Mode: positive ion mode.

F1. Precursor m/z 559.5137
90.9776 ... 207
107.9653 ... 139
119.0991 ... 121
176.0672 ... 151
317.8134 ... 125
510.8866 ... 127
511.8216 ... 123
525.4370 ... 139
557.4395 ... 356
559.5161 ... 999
Best ion formula, uncertain: C34H68N2NaO2+. Another ion of the same compound would help confirm this. Observed at 11.3 min.

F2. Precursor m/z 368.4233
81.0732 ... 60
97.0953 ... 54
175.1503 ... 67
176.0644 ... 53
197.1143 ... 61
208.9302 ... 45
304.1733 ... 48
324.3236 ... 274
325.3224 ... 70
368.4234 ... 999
Best ion formula, uncertain: C25H54N+. A better scan would help confirm this. Observed at 11.5 min.

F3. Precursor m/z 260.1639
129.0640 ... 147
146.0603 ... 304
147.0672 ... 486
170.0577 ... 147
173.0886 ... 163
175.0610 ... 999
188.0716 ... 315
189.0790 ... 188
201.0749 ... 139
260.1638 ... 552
[M+H]+ of C16H21NO2; probably 2-heptyl-3-hydroxy-4(1H)-Quinolone, CCCCCCCc1nc2ccccc2c(O)c1O or a near isomer. Class: Quinolines and derivatives. Observed at 11.5 min.
Peak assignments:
m/z 146.0603 C9H8NO+
m/z 188.0716 C11H10NO2+ (loss of C5H12)
m/z 260.1638 C16H22NO2+ precursor
Ranked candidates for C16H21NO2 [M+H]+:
2-heptyl-3-hydroxy-4(1H)-Quinolone, CCCCCCCc1nc2ccccc2c(O)c1O 43%
not listed 57%

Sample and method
Source: Pseudomonas aeruginosa
Instrument: maXis
Preparation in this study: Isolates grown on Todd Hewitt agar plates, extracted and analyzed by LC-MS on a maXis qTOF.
Medium: Todd Hewitt agar
Material: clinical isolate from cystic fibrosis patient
Title: CF Strains Todd Hewitt Agar
